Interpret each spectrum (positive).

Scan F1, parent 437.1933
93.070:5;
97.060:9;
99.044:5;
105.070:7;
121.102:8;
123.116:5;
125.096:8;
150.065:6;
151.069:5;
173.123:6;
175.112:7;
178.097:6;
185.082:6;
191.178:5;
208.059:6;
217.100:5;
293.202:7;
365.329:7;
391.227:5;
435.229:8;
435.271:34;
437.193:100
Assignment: Best ion formula, uncertain: C24H30NaO6+. This scan alone may not settle the call. RT = 311 s

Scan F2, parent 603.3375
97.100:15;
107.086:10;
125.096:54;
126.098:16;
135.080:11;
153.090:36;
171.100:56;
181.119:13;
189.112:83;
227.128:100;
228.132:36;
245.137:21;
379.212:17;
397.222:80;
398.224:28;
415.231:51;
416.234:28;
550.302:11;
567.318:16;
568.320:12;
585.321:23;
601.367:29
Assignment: Best ion formula, uncertain: C30H51O12+. RT = 316 s.
Peak formulas, by exact mass: 97.100 C7H13+; 107.086 C8H11+; 125.096 C8H13O+; 135.080 C9H11O+; 189.112 C9H17O4+; 227.128 C12H19O4+; 379.212 C21H31O6+; 397.222 C21H33O7+; 415.231 C21H35O8+ (C9H16O4 lost); 567.318 C30H47O10+ (2 H2O lost)

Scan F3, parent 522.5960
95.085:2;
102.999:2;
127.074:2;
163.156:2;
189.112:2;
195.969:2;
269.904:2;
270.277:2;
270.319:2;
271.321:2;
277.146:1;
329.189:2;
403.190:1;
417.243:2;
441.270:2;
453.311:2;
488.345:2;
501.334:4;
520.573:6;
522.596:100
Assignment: The ion is C36H76N+. This scan alone may not settle the call. RT = 444 s

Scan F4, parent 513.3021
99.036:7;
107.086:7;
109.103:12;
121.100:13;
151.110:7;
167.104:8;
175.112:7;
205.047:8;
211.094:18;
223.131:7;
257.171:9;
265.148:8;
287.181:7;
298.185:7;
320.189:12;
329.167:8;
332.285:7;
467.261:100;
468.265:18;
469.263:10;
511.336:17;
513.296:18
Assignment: Precursor loses C2H6O to 467.261. By mass alone: 107.086 C8H11+. Formula: undetermined. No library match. RT = 329 s

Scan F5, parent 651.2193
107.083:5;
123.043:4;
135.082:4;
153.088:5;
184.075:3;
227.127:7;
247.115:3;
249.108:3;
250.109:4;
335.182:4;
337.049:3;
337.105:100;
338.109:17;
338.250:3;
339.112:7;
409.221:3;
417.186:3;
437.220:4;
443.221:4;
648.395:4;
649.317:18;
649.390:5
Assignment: Best ion formula, uncertain: C36H36NaO10+. Confidence 0.53. RT = 322 s.
Peak formulas, by exact mass: 153.088 C7H14NaO2+; 337.105 C18H18NaO5+

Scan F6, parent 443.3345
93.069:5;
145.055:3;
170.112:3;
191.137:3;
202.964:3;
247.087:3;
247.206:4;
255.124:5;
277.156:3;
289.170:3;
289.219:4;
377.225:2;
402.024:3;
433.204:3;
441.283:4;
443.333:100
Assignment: Best ion formula, uncertain: C23H48NaO6+. This ion alone may not settle the call. RT = 400 s

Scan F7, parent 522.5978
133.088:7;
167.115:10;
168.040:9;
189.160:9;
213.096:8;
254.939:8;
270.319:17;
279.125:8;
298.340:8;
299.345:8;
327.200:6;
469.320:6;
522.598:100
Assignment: Best ion formula, uncertain: C36H76N+. RT = 413 s

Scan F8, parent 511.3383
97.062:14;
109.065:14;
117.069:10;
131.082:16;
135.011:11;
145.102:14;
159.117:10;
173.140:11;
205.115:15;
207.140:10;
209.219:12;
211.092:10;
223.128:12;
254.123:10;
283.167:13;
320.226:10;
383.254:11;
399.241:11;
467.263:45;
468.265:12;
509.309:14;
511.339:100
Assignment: By mass alone: 159.117 C12H15+, 145.102 C11H13+, 117.069 C9H9+, 109.065 C7H9O+. Formula: undetermined. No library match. RT = 331 s

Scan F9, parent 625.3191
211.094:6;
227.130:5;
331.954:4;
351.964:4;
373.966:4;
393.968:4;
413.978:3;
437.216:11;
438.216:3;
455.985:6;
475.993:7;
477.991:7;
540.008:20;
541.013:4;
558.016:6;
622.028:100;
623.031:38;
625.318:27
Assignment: Best ion formula, uncertain: C30H50NaO12+. This scan alone may not settle the call. Much of the strong signal is not assigned to this ion. RT = 315 s

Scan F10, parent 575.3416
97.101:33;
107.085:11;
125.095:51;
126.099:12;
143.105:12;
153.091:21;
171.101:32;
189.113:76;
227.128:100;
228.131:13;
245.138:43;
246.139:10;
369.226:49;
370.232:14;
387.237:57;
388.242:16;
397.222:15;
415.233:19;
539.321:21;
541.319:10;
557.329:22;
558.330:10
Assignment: Best ion formula, uncertain: C29H51O11+. RT = 310 s.
Peak formulas, by exact mass: 97.101 C7H13+; 107.085 C8H11+; 125.095 C8H13O+; 153.091 C9H13O2+; 171.101 C9H15O3+; 189.113 C9H17O4+; 227.128 C12H19O4+; 245.138 C12H21O5+; 369.226 C20H33O6+; 387.237 C20H35O7+ (C9H16O4 lost); 397.222 C21H33O7+ (C8H18O4 lost); 415.233 C21H35O8+ (C8H16O3 lost); 539.321 C29H47O9+ (2 H2O lost); 557.329 C29H49O10+ (H2O lost)

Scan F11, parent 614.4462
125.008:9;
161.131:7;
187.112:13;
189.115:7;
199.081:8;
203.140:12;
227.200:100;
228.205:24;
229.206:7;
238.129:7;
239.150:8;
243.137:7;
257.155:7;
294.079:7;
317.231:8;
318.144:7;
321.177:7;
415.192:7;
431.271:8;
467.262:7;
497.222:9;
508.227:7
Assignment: [M+NH4]+ of C30H60O11; probably CCCCCCCCCCCC(=O)OCCOCCOCCOCCOCCOCCOCCOCCOCCO or a near isomer. Confidence 0.70. RT = 375 s.
Peak formulas, by exact mass: 125.008 C2H5O6+; 187.112 C13H15O+; 199.081 C6H15O7+; 227.200 C14H27O2+; 238.129 C9H20NO6+; 239.150 C10H23O6+; 243.137 C16H19O2+; 257.155 C17H21O2+; 317.231 C17H33O5+
Candidates for C30H60O11 [M+NH4]+, with the chance of each: CCCCCCCCCCCC(=O)OCCOCCOCCOCCOCCOCCOCCOCCOCCO, p=0.70; none of these, p=0.30

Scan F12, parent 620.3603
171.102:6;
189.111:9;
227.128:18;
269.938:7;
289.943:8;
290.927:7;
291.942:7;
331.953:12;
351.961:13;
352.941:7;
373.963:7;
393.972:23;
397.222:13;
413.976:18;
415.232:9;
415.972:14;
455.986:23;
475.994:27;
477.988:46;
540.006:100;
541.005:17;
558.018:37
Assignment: Best ion formula, uncertain: C30H54NO12+. This scan alone may not settle the call. Much of the strong signal is not assigned to this ion. RT = 316 s

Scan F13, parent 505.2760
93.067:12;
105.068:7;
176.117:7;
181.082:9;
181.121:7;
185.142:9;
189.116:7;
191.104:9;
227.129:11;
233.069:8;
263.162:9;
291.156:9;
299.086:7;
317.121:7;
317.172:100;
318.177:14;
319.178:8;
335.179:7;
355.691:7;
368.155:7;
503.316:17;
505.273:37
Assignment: Best ion formula, uncertain: C28H41O8+. This scan alone may not settle the call. Much of the strong signal is not assigned to this ion. RT = 308 s

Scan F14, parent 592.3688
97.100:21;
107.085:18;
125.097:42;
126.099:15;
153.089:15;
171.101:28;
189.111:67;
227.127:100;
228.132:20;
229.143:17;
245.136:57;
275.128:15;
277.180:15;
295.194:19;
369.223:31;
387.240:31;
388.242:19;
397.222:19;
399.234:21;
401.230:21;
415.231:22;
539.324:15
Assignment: Likely formula C29H50O11 ([M+NH4]+, ion C29H54NO11+). Confidence 0.89. RT = 310 s.
Peak formulas, by exact mass: 107.085 C8H11+; 125.097 C8H13O+; 171.101 C9H15O3+; 189.111 C9H17O4+; 227.127 C12H19O4+; 229.143 C12H21O4+; 275.128 C16H19O4+; 277.180 C17H25O3+; 295.194 C20H25NO+•; 387.240 C20H35O7+; 415.231 C21H35O8+ (C8H19NO3 lost); 539.324 C29H47O9+ (2 H2O + NH3 lost)

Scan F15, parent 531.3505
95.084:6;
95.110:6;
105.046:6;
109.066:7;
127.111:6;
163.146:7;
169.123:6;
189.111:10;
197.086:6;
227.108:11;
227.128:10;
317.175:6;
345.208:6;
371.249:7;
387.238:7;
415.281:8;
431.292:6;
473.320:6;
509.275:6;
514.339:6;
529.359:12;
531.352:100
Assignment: The ion is C28H51O9+. This scan alone may not settle the call. RT = 376 s

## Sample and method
Organism or sample type: Homo sapiens
Instrument: maXis
Time: clinic visit
Material: face skin swab
Clinical group: transplant recipients, chronic illness
Treatment: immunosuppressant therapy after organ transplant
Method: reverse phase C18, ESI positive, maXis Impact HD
Side: Left
Extract: methanol 100%
Dataset: ImmunosuppressantStudy Skin mzXML PUBLIC
MassIVE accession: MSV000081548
